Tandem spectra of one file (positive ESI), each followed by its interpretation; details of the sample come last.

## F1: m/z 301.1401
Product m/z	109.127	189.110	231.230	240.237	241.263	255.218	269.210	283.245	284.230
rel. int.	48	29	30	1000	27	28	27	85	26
Ion formula C16H22NaO4+; adduct and structure open. This ion alone may not settle the call. Some main peaks are unassigned, so the spectrum may be mixed. Eluted at 407 s.

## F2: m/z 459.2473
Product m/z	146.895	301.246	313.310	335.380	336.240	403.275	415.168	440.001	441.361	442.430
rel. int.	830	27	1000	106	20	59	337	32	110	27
Tentatively the lipid LPA 18:1 (C21H41O7P, [M+Na]+). Eluted at 453 s.

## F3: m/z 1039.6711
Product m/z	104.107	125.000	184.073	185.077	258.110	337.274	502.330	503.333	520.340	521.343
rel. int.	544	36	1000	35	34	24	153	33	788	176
Ion formula probably C52H101N2O14P2+. Likely class: Glycerophospholipids. Eluted at 409 s.
Peak formulas, by exact mass: 184.073 C5H15NO4P+; 104.107 C5H14NO+

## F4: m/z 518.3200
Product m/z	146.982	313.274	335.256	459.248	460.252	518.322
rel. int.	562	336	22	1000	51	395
Tentatively the lipid LPC 16:0 (C24H50NO7P, [M+Na]+). Eluted at 431 s.
Peak formulas, by exact mass: 518.322 precursor; 459.248 C21H41NaO7P+ (C3H9N lost); 313.274 C19H37O3+; 146.982 C2H5NaO4P+

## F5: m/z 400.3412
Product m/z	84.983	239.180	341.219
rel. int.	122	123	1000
Ion formula C23H46NO4+; adduct and structure open. A better scan would help confirm this. Some main peaks are unassigned, so the spectrum may be mixed. Eluted at 435 s.

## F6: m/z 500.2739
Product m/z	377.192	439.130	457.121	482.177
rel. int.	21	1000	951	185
Ion formula C23H44NNaO7P+; adduct and structure open. A better scan would help confirm this. Some main peaks are unassigned, so the spectrum may be mixed. Eluted at 422 s.

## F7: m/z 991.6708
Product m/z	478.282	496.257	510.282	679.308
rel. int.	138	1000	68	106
Ion formula probably C48H101N2O14P2+. A better scan would help confirm this. Eluted at 438 s.

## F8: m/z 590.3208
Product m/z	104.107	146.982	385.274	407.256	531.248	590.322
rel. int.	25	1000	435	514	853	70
Likely the lipid LPC 22:6 (C30H50NO7P, [M+Na]+). Eluted at 381 s.
Peak formulas, by exact mass: 590.322 precursor; 531.248 C27H41NaO7P+ (C3H9N lost); 385.274 C25H37O3+; 146.982 C2H5NaO4P+

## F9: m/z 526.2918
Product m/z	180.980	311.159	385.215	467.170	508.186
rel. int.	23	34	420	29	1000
Ion formula probably C30H36N7O2+. Some main peaks are unassigned, so the spectrum may be mixed. Eluted at 402 s.

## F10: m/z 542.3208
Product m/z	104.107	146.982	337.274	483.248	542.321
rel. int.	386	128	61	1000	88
Ion C26H50NNaO7P+, likely [M+Na]+ of C26H50NO7P; structure open. Likely class: Glycerophospholipids. Eluted at 424 s.
Peak formulas, by exact mass: 542.321 precursor; 483.248 C23H41NaO7P+ (C3H9N lost); 337.274 C21H37O3+; 146.982 C2H5NaO4P+; 104.107 C5H14NO+

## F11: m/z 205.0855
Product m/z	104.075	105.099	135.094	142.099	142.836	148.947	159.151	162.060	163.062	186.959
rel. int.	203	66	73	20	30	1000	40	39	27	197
Ion formula probably C12H13O3+. A better scan would help confirm this. Some main peaks are unassigned, so the spectrum may be mixed. Eluted at 423 s.

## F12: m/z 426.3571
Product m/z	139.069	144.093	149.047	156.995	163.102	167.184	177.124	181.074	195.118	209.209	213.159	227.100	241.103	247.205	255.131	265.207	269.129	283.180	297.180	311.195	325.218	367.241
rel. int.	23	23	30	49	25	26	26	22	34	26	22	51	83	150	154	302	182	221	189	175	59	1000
Ion formula probably C25H48NO4+. A better scan would help confirm this. Some main peaks are unassigned, so the spectrum may be mixed. Eluted at 447 s.

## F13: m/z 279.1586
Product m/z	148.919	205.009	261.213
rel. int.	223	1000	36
Ion formula probably C16H23O4+. Some main peaks are unassigned, so the spectrum may be mixed. Eluted at 428 s.

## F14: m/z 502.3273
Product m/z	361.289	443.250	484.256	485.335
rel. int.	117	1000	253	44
Ion formula probably C26H49NO6P+. A better scan would help confirm this. Eluted at 411 s.

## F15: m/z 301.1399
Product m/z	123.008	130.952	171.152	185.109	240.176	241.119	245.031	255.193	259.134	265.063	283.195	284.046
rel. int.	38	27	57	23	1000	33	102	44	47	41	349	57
Ion formula C16H22NaO4+; adduct and structure open. This ion alone may not settle the call. Eluted at 441 s.

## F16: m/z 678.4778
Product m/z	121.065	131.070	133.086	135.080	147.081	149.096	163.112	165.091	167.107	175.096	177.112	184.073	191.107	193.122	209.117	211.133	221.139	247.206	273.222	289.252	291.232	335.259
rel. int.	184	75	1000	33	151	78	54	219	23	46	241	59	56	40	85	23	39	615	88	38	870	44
Tentatively CCCCCCCCCc1ccc(OCCOCCOCCOCCOCCOCCOCCOCCOCCOCCO)cc1 or a related isomer (C35H64O11, [M+NH4]+). Likely class: Phenol ethers. Eluted at 385 s.
Peak formulas, by exact mass: 335.259 C21H35O3+; 291.232 C19H31O2+; 273.222 C19H29O+; 247.206 C17H27O+; 209.117 C12H17O3+; 193.122 C12H17O2+; 191.107 C12H15O2+; 177.112 C8H17O4+; 175.096 C8H15O4+; 165.091 C10H13O2+; 163.112 C11H15O+; 149.096 C10H13O+; 147.081 C10H11O+; 133.086 C6H13O3+; 131.070 C6H11O3+; 121.065 C8H9O+
Structure candidates for C35H64O11 [M+NH4]+, most likely first: CCCCCCCCCc1ccc(OCCOCCOCCOCCOCCOCCOCCOCCOCCOCCO)cc1 0.34; CC(C)CC(C)CC(C)c1ccc(OCCOCCOCCOCCOCCOCCOCCOCCOCCOCCO)cc1 0.06; CCC(C)CCC(CC)c1ccc(OCCOCCOCCOCCOCCOCCOCCOCCOCCOCCO)cc1 0.06; CCCCCCC(C)(C)c1ccc(OCCOCCOCCOCCOCCOCCOCCOCCOCCOCCO)cc1 0.04; CC(C)CCCCCCc1ccc(OCCOCCOCCOCCOCCOCCOCCOCCOCCOCCO)cc1 0.03; other 0.47

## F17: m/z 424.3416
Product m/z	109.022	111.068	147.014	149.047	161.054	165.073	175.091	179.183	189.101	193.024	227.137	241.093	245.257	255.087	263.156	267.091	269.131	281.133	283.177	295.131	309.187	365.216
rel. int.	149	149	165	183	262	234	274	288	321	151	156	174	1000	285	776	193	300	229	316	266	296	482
Ion formula probably C25H46NO4+. A better scan would help confirm this. Eluted at 394 s.

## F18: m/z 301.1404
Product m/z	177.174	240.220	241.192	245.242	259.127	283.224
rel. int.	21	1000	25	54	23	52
Ion formula C16H22NaO4+; adduct and structure open. This ion alone may not settle the call. Some main peaks are unassigned, so the spectrum may be mixed. Eluted at 385 s.

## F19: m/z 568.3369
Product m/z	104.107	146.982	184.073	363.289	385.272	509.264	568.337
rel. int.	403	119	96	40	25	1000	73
Ion C28H52NNaO7P+, likely [M+Na]+ of C28H52NO7P; structure open. Eluted at 443 s.
Peak formulas, by exact mass: 568.337 precursor; 509.264 C25H43NaO7P+ (C3H9N lost); 146.982 C2H5NaO4P+; 104.107 C5H14NO+

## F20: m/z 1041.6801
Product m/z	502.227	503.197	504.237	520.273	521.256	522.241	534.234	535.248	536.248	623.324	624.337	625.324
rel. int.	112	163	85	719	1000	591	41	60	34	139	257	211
Ion formula probably C52H101N2O14P2+. What was isolated is the M+2 isotope of that ion. Eluted at 412 s.

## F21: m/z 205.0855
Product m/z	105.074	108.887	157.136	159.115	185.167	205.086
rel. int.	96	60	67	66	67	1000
Ion formula probably C12H13O3+. A better scan would help confirm this. Eluted at 381 s.

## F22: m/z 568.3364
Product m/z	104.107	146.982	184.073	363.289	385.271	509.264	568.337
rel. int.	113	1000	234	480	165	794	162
Ion C28H52NNaO7P+, likely [M+Na]+ of C28H52NO7P; structure open. Likely class: Glycerophospholipids. Eluted at 422 s.
Peak formulas, by exact mass: 568.337 precursor; 509.264 C25H43NaO7P+ (C3H9N lost); 363.289 C23H39O3+; 146.982 C2H5NaO4P+; 104.107 C5H14NO+

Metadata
Organism: Homo sapiens
Mass spectrometer: LTQ Velos ETD
Study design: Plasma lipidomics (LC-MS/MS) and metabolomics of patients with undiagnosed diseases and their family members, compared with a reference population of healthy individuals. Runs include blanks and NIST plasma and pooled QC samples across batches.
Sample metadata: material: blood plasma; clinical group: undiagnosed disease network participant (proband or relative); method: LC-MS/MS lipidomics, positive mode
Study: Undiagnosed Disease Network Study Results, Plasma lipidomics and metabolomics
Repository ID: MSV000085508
